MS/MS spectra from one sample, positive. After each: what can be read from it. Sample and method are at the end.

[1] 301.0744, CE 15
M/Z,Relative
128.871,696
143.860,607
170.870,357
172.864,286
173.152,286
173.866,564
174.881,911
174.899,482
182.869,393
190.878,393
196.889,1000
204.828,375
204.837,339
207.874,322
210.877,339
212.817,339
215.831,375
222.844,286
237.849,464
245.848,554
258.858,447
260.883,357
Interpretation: Ion formula C18H15NaOP+; adduct and structure open. Another ion of the same compound would help confirm this. Much of the strong signal is not assigned to this ion. tR 16.7 min.

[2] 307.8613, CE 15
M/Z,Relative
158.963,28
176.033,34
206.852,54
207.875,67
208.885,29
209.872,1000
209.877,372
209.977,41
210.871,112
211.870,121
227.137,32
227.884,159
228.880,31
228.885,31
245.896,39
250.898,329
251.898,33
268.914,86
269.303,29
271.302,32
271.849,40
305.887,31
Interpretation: Likely inorganic or metal-containing ion. A better scan would help confirm this. Confidence 0.78. tR 16.7 min.

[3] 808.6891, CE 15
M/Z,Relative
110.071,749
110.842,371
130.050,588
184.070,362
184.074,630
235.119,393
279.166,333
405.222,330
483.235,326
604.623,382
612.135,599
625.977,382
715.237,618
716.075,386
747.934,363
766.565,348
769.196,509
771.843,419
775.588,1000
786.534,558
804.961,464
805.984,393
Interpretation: Fragments with one fitting formula: 130.050 C5H8NO3+, 110.071 C5H8N3+. Possible markers: 110.071 (histidine immonium). The spectrum may be mixed. tR 16.2 min.

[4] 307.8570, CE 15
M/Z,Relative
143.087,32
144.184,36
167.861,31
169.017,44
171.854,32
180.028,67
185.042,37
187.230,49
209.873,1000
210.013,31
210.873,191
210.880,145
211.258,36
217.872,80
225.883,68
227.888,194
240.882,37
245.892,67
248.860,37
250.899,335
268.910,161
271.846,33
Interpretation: Likely inorganic or metal-containing ion. Confidence 0.80. The spectrum may be mixed. tR 17.5 min.

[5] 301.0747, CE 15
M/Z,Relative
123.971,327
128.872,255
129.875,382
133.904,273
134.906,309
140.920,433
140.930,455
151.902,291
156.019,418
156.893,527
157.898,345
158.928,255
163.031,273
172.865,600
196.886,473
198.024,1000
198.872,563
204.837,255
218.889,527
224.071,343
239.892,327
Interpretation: Ion formula C18H15NaOP+; adduct and structure open. Another ion of the same compound would help confirm this. Much of the strong signal is not assigned to this ion. tR 17.6 min.

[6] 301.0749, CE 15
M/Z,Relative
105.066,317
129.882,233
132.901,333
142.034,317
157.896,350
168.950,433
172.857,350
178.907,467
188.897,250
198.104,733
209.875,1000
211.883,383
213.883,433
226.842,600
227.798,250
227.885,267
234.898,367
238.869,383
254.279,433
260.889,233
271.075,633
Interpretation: Ion formula C18H15NaOP+; adduct and structure open. Another ion of the same compound would help confirm this. Much of the strong signal is not assigned to this ion. tR 18.4 min.

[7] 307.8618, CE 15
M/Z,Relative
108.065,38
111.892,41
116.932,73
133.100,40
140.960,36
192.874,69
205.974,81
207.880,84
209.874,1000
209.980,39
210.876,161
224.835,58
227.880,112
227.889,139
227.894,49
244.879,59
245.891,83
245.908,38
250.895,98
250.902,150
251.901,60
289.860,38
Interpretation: Likely inorganic or metal-containing ion. A better scan would help confirm this. Confidence 0.78. tR 18.8 min.

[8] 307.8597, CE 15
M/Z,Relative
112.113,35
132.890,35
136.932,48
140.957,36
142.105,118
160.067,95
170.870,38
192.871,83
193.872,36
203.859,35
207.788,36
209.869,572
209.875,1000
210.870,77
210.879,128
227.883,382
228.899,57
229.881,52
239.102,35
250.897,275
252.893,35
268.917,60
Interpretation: Likely inorganic or metal-containing ion. A better scan would help confirm this. Confidence 0.78. tR 17.8 min.

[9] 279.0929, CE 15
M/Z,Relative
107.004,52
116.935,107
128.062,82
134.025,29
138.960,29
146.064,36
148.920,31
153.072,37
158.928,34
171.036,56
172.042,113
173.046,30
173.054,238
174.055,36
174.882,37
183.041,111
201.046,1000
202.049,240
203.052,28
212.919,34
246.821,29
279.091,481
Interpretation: Likely Triphenylphosphine oxide, O=P(c1ccccc1)(c1ccccc1)c1ccccc1 (C18H15OP, [M+H]+). A better scan would help confirm this. Confidence 0.82. tR 17.8 min.
Fragment ions: 201.046 C12H10OP+; 279.091 C18H16OP+ precursor
Candidates for C18H15OP [M+H]+, with the chance of each: Triphenylphosphine oxide, O=P(c1ccccc1)(c1ccccc1)c1ccccc1 0.82; none of these 0.18

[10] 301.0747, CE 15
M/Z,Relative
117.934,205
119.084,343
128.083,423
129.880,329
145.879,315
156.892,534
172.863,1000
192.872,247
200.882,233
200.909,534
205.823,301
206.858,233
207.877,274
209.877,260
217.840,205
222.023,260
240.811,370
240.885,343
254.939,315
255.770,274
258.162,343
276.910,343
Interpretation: Ion formula C18H15NaOP+; adduct and structure open. Another ion of the same compound would help confirm this. Much of the strong signal is not assigned to this ion. The spectrum may be mixed. tR 17.1 min.

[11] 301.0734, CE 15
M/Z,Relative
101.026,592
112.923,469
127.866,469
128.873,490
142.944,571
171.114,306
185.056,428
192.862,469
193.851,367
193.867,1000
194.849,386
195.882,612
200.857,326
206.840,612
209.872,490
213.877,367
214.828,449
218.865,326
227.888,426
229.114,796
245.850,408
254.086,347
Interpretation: Ion formula C18H15NaOP+; adduct and structure open. Another ion of the same compound would help confirm this. Much of the strong signal is not assigned to this ion. tR 18.1 min.

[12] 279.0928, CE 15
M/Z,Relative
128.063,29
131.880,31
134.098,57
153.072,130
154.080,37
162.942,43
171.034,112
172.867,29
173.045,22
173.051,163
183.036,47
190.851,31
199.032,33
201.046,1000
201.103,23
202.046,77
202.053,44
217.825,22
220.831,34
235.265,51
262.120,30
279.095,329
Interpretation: Tentatively Triphenylphosphine oxide, O=P(c1ccccc1)(c1ccccc1)c1ccccc1 (C18H15OP, [M+H]+). Likely class: Benzene and substituted derivatives. A better scan would help confirm this. Confidence 0.70. tR 16.8 min.
Fragment ions: 201.046 C12H10OP+; 279.095 C18H16OP+ precursor
Candidates for C18H15OP [M+H]+, with the chance of each: Triphenylphosphine oxide, O=P(c1ccccc1)(c1ccccc1)c1ccccc1 0.70; none of these 0.30

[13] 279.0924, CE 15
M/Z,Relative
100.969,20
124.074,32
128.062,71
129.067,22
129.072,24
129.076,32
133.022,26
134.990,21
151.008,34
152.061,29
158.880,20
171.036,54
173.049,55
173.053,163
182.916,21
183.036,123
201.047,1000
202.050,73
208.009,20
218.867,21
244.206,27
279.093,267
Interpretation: Likely Triphenylphosphine oxide, O=P(c1ccccc1)(c1ccccc1)c1ccccc1 (C18H15OP, [M+H]+). A better scan would help confirm this. Confidence 0.78. tR 16.5 min.
Fragment ions: 201.047 C12H10OP+; 279.093 C18H16OP+ precursor
Candidates for C18H15OP [M+H]+, with the chance of each: Triphenylphosphine oxide, O=P(c1ccccc1)(c1ccccc1)c1ccccc1 0.78; none of these 0.22

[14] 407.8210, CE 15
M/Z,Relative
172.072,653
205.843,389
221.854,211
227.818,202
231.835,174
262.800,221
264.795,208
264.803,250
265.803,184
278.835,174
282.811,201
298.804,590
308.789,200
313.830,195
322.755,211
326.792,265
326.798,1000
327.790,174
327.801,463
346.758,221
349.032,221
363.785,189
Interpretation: Fragments with one fitting formula: 172.072 C6H10N3O3+. The spectrum may be mixed. tR 16.9 min.

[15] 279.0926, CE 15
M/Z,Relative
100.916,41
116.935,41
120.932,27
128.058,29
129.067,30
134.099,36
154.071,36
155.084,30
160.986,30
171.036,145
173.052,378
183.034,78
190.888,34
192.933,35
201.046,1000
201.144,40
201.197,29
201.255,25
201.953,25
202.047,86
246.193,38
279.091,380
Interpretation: Likely Triphenylphosphine oxide, O=P(c1ccccc1)(c1ccccc1)c1ccccc1 (C18H15OP, [M+H]+). Confidence 0.71. tR 18.1 min.
Fragment ions: 201.046 C12H10OP+; 279.091 C18H16OP+ precursor
Candidates for C18H15OP [M+H]+, with the chance of each: Triphenylphosphine oxide, O=P(c1ccccc1)(c1ccccc1)c1ccccc1 0.71; none of these 0.29

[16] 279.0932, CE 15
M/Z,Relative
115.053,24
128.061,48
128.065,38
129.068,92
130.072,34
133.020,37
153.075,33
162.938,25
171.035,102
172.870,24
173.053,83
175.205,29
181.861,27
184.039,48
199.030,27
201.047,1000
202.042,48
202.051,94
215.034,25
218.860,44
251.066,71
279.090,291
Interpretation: Tentatively Triphenylphosphine oxide, O=P(c1ccccc1)(c1ccccc1)c1ccccc1 (C18H15OP, [M+H]+). A better scan would help confirm this. Confidence 0.54. tR 17.3 min.
Fragment ions: 201.047 C12H10OP+; 279.090 C18H16OP+ precursor
Candidates for C18H15OP [M+H]+, with the chance of each: Triphenylphosphine oxide, O=P(c1ccccc1)(c1ccccc1)c1ccccc1 0.54; none of these 0.46

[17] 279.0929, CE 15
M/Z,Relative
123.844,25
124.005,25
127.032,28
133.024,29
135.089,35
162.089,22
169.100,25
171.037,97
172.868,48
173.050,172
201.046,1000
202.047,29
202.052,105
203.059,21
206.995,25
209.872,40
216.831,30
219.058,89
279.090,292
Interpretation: Tentatively Triphenylphosphine oxide, O=P(c1ccccc1)(c1ccccc1)c1ccccc1 (C18H15OP, [M+H]+). A better scan would help confirm this. Confidence 0.58. tR 18.9 min.
Fragment ions: 201.046 C12H10OP+
Candidates for C18H15OP [M+H]+, with the chance of each: Triphenylphosphine oxide, O=P(c1ccccc1)(c1ccccc1)c1ccccc1 0.58; 2-diphenylphosphanylphenol, Oc1ccccc1P(c1ccccc1)c1ccccc1 0.04; none of these 0.38

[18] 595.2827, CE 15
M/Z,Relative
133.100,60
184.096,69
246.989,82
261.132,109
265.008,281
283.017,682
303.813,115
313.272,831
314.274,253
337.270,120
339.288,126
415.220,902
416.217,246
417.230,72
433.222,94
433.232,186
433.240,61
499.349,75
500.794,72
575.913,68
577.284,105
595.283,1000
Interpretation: Ion formula C25H49NaO12P+; adduct and structure open. A better scan would help confirm this. tR 15.8 min.

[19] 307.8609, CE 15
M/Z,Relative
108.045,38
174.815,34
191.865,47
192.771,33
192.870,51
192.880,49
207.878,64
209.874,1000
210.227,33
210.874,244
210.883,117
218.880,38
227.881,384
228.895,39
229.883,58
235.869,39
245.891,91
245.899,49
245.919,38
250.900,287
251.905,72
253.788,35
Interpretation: Likely inorganic or metal-containing ion. Confidence 0.80. tR 18.3 min.

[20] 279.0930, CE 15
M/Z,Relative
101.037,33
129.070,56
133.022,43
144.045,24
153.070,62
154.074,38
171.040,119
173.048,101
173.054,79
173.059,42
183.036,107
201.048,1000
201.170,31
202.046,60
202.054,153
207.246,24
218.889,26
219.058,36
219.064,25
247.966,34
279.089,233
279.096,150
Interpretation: Tentatively Triphenylphosphine oxide, O=P(c1ccccc1)(c1ccccc1)c1ccccc1 (C18H15OP, [M+H]+). A better scan would help confirm this. Confidence 0.54. tR 18.6 min.
Fragment ions: 201.048 C12H10OP+; 202.054 C12H11OP+•; 279.096 C18H16OP+ precursor
Candidates for C18H15OP [M+H]+, with the chance of each: Triphenylphosphine oxide, O=P(c1ccccc1)(c1ccccc1)c1ccccc1 0.54; none of these 0.46

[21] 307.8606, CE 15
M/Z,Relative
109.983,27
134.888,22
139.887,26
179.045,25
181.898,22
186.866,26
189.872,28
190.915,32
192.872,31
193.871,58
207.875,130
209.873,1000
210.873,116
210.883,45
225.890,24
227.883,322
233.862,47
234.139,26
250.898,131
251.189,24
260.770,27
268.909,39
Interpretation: Likely inorganic or metal-containing ion. A better scan would help confirm this. Confidence 0.78. The spectrum may be mixed. tR 17.0 min.

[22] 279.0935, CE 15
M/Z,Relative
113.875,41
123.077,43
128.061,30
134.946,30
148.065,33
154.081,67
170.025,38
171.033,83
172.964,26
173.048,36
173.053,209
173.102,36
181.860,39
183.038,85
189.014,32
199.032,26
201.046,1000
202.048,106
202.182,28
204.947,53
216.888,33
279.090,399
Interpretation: Tentatively Triphenylphosphine oxide, O=P(c1ccccc1)(c1ccccc1)c1ccccc1 (C18H15OP, [M+H]+). Likely class: Benzene and substituted derivatives. A better scan would help confirm this. Confidence 0.54. tR 17.6 min.
Fragment ions: 201.046 C12H10OP+
Candidates for C18H15OP [M+H]+, with the chance of each: Triphenylphosphine oxide, O=P(c1ccccc1)(c1ccccc1)c1ccccc1 0.54; none of these 0.46

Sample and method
Instrument: Waters SYNAPT G2-S
